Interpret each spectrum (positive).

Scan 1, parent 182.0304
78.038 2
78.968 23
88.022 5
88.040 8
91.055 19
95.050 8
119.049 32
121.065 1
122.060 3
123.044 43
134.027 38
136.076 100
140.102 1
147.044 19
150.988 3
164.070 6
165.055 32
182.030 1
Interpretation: Losses from the precursor: CH4S to 134.027. Formula: undetermined. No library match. It comes off at 2.1 min.

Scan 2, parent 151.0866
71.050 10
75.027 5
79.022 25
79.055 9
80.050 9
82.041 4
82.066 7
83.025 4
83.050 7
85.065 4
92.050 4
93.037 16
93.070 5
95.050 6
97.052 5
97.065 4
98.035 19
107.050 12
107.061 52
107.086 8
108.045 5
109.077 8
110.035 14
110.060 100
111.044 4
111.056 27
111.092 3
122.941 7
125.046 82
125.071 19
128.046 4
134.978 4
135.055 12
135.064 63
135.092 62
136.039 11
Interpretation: Tentative composition C8H11N2O+. It comes off at 1.8 min.

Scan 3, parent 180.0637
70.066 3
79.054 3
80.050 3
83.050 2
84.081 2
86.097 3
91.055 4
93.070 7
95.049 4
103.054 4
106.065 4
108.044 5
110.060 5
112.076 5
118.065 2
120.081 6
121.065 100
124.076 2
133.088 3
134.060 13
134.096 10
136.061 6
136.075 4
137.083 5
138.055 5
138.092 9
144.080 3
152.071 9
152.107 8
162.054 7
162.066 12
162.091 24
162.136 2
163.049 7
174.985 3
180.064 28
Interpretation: Fragments with one fitting formula: 152.071 C8H10NO2+, 138.055 C7H8NO2+, 134.060 C8H8NO+, 120.081 C8H10N+, 110.060 C6H8NO+. Formula: undetermined. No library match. It comes off at 2.1 min.

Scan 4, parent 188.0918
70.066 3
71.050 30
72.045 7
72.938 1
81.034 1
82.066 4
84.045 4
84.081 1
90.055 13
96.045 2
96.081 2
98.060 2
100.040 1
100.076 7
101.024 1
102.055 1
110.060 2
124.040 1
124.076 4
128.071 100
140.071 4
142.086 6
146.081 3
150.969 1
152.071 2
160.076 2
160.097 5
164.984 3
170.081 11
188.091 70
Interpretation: Losses from the precursor: H2O to 170.081, C2H4O2 to 128.071. Assigned ions: 170.081 C8H12NO3+, 128.071 C6H10NO2+, 100.076 C5H10NO+, 90.055 C3H8NO2+, 72.045 C3H6NO+, 71.050 C4H7O+. C8H14NO4+; most likely C8H13NO4 as [M+H]+. No structure assigned. Estimated probability 0.74. It comes off at 2.1 min.

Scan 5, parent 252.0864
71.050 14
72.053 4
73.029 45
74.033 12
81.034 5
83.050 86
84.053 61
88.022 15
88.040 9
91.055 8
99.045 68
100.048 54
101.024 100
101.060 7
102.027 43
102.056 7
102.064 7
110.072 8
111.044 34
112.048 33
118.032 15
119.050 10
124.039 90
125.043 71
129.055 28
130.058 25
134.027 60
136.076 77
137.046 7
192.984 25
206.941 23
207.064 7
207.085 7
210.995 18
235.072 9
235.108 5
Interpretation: C12H14NO5+; most likely C12H13NO5 as [M+H]+. No structure assigned. This scan alone may not settle the call. Estimated probability 0.78. It comes off at 1.8 min.

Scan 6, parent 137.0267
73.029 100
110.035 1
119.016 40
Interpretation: Losses from the precursor: H2O to 119.016. Assigned ions: 119.016 C4H7O2S+, 73.029 C3H5O2+. Tentatively 3-methylsulfinylpropanoic acid, C[S+]([O-])CCC(=O)O (C4H8O3S, [M+H]+). Likely class: Sulfoxides. Estimated probability 0.61. It comes off at 1.9 min.
Structure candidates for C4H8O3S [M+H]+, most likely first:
- 3-methylsulfinylpropanoic acid, C[S+]([O-])CCC(=O)O 0.61
- not listed 0.39

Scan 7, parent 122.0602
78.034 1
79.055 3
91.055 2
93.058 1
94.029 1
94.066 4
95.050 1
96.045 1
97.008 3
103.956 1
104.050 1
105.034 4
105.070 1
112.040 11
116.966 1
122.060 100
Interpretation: Losses from the precursor: NH3 to 105.034, HCN to 95.050, CO to 94.066, HNCO to 79.055. Composition C7H8NO+; not identified further. It comes off at 2.5 min.

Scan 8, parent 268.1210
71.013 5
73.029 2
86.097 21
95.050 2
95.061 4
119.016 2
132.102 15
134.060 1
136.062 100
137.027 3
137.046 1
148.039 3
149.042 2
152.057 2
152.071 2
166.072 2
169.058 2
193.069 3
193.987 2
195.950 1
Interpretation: Fragments with one fitting formula: 136.062 C5H6N5+, 132.102 C6H14NO2+, 86.097 C5H12N+. Formula: undetermined. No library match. It comes off at 1.9 min.

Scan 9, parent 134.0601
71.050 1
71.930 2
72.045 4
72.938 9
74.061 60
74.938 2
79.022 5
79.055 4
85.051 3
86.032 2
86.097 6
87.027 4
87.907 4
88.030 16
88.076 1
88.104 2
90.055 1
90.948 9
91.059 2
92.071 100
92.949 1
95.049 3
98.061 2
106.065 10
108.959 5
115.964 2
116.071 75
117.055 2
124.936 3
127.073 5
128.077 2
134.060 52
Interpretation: Tentative composition C8H8NO+. Some main peaks are unassigned, so the spectrum may be mixed. It comes off at 1.7 min.

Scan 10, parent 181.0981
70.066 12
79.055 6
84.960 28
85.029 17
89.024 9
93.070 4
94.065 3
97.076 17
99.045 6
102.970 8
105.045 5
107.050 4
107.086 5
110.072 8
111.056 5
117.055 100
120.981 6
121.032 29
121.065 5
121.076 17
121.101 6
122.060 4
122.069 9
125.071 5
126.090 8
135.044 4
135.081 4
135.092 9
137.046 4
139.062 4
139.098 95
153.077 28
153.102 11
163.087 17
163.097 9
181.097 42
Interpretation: Losses from the precursor: H2O to 163.087, C2H4O2 to 121.076. Fragments: 163.087 C9H11N2O+, 121.076 C7H9N2+, 97.076 C5H9N2+, 85.029 C4H5O2+. Tentative composition C9H13N2O2+. It comes off at 2.6 min.

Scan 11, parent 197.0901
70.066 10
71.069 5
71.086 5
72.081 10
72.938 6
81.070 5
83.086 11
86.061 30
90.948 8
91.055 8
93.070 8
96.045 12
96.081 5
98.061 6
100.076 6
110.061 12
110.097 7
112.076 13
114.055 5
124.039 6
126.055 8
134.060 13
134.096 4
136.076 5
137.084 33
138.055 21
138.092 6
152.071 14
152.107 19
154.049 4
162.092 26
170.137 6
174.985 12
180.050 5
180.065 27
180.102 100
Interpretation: Fragments with one fitting formula: 124.039 C6H6NO2+, 114.055 C5H8NO2+, 112.076 C6H10NO+, 100.076 C5H10NO+, 86.061 C4H8NO+. Formula: undetermined. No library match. It comes off at 2.0 min.

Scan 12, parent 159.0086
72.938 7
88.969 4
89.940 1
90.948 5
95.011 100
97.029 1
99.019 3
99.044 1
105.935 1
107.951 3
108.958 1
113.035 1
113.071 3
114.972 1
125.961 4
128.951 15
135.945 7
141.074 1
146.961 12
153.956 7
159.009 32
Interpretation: Tentatively 3-methylsulfinylpropanoic acid, C[S+]([O-])CCC(=O)O (C4H8O3S, [M+Na]+). This ion alone may not settle the call. Estimated probability 0.55. It comes off at 1.9 min.

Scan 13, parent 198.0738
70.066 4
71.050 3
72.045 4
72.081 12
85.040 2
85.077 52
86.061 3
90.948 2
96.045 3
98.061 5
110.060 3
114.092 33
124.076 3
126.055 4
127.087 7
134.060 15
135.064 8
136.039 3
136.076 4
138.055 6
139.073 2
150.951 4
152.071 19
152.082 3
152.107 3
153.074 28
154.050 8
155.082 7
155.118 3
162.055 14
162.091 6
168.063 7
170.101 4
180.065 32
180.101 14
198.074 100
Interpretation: Losses from the precursor: H2O to 180.065, CH2O to 168.063. Tentative composition C7H13NNaO4+. This ion alone may not settle the call. It comes off at 1.7 min.

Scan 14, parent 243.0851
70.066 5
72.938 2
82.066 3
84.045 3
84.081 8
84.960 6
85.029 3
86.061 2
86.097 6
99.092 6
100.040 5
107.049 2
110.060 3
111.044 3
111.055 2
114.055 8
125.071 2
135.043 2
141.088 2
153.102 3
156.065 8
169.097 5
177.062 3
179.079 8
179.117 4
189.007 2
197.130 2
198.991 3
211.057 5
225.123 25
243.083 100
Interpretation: Losses from the precursor: C5H8O4 to 111.044. Fragments with one fitting formula: 169.097 C8H13N2O2+, 114.055 C5H8NO2+, 100.040 C4H6NO2+, 84.081 C5H10N+, 84.045 C4H6NO+. Formula: undetermined. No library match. It comes off at 2.0 min.

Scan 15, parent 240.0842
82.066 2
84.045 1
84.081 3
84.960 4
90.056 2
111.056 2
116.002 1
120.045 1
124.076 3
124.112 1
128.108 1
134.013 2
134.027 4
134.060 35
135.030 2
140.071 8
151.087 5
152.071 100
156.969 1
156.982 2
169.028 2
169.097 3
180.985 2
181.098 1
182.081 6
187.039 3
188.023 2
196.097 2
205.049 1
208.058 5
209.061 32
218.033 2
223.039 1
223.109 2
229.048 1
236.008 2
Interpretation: Tentative composition C9H15NNaO5+. This ion alone may not settle the call. Estimated probability 0.84. It comes off at 2.6 min.

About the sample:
Organism or sample type: Streptomyces scabies
Instrument: Q Exactive
Medium: MYM
Extract: methanol
Genotype: wild type
Project: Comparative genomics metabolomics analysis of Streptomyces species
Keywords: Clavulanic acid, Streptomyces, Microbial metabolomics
